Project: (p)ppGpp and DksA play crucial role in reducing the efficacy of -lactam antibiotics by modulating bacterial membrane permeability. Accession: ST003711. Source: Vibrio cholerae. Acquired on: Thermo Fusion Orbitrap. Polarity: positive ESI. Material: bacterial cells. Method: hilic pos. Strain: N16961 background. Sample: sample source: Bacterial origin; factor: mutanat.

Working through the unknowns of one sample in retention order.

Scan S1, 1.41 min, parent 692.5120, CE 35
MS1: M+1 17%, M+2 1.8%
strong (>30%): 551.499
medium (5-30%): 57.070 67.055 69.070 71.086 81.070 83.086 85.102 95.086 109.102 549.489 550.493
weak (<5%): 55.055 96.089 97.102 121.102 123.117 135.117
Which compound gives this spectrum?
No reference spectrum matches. No confident formula.

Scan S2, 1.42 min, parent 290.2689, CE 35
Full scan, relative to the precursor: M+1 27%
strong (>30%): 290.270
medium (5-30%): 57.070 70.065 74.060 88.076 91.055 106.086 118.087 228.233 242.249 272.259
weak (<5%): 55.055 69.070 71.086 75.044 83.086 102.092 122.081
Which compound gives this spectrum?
[M+H]+ of C16H35NO3; a weak lead is N,N-bis(2-hydroxyethyl)dodecan-1-amine oxide, CCCCCCCCCCCC[N+]([O-])(CCO)CCO or something close to it. Likely class: Organonitrogen compounds.
Chance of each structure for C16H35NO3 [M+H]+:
  N,N-bis(2-hydroxyethyl)dodecan-1-amine oxide, CCCCCCCCCCCC[N+]([O-])(CCO)CCO (0.64)
  none of these (0.36)

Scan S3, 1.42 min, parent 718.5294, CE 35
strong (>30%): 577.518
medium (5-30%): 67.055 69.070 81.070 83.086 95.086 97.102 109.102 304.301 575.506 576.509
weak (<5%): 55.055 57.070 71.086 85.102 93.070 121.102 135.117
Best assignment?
The ion is C39H75NO8P+. What was isolated is the M+2 isotope of that ion. The spectrum may be mixed.

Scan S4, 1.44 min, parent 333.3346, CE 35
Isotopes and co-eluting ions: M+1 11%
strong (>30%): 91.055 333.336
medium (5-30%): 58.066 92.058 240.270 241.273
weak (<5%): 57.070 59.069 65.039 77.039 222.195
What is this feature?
[M]+ of C23H42N; probably Benzyl-dimethyl-tetradecylammonium, CCCCCCCCCCCCCC[N+](C)(C)Cc1ccccc1 or a near isomer. Likely class: Benzene and substituted derivatives. What was isolated is the M+1 isotope of that ion.

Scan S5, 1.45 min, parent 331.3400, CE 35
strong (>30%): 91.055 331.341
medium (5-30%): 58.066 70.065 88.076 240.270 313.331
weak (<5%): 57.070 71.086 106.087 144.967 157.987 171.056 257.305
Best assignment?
Best ion formula, uncertain: C20H44NO2+. What was isolated is the M+1 isotope of that ion.

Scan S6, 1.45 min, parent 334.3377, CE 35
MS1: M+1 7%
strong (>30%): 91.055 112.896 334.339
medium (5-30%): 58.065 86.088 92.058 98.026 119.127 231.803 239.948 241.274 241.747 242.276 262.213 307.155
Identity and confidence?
Best ion formula, uncertain: C23H42N+. What was isolated is the M+2 isotope of that ion.

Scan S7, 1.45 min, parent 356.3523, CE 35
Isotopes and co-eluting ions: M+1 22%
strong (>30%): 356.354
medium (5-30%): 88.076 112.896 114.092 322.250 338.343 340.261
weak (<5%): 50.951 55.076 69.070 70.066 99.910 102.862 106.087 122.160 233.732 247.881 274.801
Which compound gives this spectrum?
The ion is C22H46NO2+. This scan alone may not settle the call.

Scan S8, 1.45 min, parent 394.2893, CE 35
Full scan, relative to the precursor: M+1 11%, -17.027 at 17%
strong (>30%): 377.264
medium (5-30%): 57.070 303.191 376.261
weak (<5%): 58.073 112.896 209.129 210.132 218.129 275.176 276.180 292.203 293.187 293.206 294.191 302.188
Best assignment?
Best ion formula, uncertain: C21H37N4O3+. What was isolated is the M+1 isotope of that ion.

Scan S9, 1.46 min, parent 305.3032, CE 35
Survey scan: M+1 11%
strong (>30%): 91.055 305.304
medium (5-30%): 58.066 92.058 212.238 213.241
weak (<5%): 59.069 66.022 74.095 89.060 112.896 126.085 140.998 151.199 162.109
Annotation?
[M]+ of C21H38N; a weak lead is Benzododecinium, CCCCCCCCCCCC[N+](C)(C)Cc1ccccc1 or something close to it. What was isolated is the M+1 isotope of that ion.

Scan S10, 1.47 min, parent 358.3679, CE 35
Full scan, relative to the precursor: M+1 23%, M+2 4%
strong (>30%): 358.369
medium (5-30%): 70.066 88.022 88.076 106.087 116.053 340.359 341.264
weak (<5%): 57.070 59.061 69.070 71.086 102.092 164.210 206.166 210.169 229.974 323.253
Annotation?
Best ion formula, uncertain: C22H48NO2+.

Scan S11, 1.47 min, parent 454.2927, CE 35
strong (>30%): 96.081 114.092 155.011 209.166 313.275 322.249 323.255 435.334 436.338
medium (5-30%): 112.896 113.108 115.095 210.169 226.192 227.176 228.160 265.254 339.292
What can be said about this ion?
Likely the lipid LPE 16:0 (C21H44NO7P, [M+H]+). The spectrum may be mixed.

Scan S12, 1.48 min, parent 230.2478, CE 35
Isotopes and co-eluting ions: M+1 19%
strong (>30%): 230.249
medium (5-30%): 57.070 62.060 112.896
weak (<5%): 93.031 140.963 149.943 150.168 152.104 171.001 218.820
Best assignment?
Best ion formula, uncertain: C14H32NO+.

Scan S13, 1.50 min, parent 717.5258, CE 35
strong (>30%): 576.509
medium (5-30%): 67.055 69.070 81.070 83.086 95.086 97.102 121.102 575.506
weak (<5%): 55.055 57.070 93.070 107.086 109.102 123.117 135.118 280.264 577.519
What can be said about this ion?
The ion is C39H75NO8P+. What was isolated is the M+1 isotope of that ion.

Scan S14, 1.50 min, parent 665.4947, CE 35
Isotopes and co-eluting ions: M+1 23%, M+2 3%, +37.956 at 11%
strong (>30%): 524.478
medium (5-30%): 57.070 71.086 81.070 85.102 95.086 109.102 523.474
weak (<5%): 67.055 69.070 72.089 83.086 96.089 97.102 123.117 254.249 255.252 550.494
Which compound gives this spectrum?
The ion is C35H71NO8P+. What was isolated is the M+1 isotope of that ion.

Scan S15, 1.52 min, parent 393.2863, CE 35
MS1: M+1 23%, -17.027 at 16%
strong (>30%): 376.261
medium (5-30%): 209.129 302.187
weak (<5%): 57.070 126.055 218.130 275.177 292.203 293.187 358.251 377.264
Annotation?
Main product ions: 376.261 C21H34N3O3+, 292.203 C16H26N3O2+, 209.129 C11H17N2O2+. Tentatively CC(C)(C)C(=O)Nc1cc(NC(=O)C(C)(C)C)cc(NC(=O)C(C)(C)C)c1 (C21H33N3O3, [M+NH4]+). Likely class: Benzene and substituted derivatives.
Chance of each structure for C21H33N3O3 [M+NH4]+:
  CC(C)(C)C(=O)Nc1cc(NC(=O)C(C)(C)C)cc(NC(=O)C(C)(C)C)c1 (0.66)
  N-[3,5-bis(2-methylbutanoylamino)phenyl]-2-methylbutanamide, CCC(C)C(=O)Nc1cc(NC(=O)C(C)CC)cc(NC(=O)C(C)CC)c1 (0.05)
  none of these (0.29)

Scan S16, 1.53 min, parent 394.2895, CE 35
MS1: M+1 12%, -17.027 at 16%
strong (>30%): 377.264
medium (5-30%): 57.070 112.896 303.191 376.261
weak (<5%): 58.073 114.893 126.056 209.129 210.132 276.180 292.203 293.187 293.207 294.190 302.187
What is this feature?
Best ion formula, uncertain: C21H37N4O3+. What was isolated is the M+1 isotope of that ion.

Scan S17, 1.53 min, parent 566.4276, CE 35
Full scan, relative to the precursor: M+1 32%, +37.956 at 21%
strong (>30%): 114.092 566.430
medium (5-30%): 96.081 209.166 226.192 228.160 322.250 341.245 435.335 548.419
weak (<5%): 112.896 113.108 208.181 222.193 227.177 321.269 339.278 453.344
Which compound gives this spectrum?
Fragments: 548.419 C30H54N5O4+, 114.092 C6H12NO+. Tentatively O=C1CCCCCNC(=O)CCCCCNC(=O)CCCCCNC(=O)CCCCCNC(=O)CCCCCN1 (C30H55N5O5, [M+H]+).
Chance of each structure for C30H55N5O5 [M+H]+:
  O=C1CCCCCNC(=O)CCCCCNC(=O)CCCCCNC(=O)CCCCCNC(=O)CCCCCN1 (0.58)
  none of these (0.42)

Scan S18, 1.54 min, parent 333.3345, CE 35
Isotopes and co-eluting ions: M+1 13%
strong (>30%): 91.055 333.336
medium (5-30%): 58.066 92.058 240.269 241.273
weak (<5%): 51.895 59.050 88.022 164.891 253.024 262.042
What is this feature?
[M]+ of C23H42N; probably Benzyl-dimethyl-tetradecylammonium, CCCCCCCCCCCCCC[N+](C)(C)Cc1ccccc1 or a near isomer. Likely class: Benzene and substituted derivatives. What was isolated is the M+1 isotope of that ion.

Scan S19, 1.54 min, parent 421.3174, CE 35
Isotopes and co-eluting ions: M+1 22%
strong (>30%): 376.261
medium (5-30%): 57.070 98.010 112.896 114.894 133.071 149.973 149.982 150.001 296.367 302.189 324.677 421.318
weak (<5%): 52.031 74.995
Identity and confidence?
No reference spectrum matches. Formula candidates: C23H41N4O3+ (45% of fragment height). Precursor loses C2H7N to 376.261.

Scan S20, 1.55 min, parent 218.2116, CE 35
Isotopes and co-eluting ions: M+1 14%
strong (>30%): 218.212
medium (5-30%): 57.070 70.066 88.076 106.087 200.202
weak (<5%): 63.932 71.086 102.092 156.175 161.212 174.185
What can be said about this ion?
Tentatively 2-[2-hydroxyethyl(octyl)amino]ethanol, CCCCCCCCN(CCO)CCO (C12H27NO2, [M+H]+). Likely class: Organonitrogen compounds.
Chance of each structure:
  2-[2-hydroxyethyl(octyl)amino]ethanol, CCCCCCCCN(CCO)CCO as [M+H]+ (0.60)
  Dodecanoic acid, CCCCCCCCCCCC(=O)O as [M+NH4]+ (0.07)
  none of these (0.33)

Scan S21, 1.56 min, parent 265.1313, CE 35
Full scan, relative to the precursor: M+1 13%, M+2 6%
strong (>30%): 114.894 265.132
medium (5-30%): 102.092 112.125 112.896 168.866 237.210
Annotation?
The ion is C12H22KN2O2+. Another ion of the same compound would help confirm this.

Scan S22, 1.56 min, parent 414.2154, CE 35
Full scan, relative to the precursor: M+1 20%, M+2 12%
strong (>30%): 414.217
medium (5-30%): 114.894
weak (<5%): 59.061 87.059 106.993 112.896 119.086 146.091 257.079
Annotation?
Best ion formula, uncertain: C21H33KN3O3+. Another ion of the same compound would help confirm this.

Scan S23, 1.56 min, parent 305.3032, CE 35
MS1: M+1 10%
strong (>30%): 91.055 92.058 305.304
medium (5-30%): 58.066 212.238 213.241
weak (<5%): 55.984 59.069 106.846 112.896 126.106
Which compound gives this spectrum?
[M]+ of C21H38N; probably Benzododecinium, CCCCCCCCCCCC[N+](C)(C)Cc1ccccc1 or a near isomer. Likely class: Benzene and substituted derivatives. What was isolated is the M+1 isotope of that ion.

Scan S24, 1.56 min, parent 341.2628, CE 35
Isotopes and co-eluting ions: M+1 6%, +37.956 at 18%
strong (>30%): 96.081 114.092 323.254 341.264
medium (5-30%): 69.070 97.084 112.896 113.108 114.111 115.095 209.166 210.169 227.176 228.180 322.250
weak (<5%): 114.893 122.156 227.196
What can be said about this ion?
The ion is C18H34N3O3+. What was isolated is the M+1 isotope of that ion.

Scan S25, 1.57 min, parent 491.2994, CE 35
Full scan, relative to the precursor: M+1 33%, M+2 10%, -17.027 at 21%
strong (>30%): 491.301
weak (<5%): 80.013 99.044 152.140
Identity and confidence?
Likely O=C1CCCCCNC(=O)CCCCCNC(=O)CCCCCNC(=O)CCCCCN1 (C24H44N4O4, [M+K]+). Likely class: Lactams. Another ion of the same compound would help confirm this.
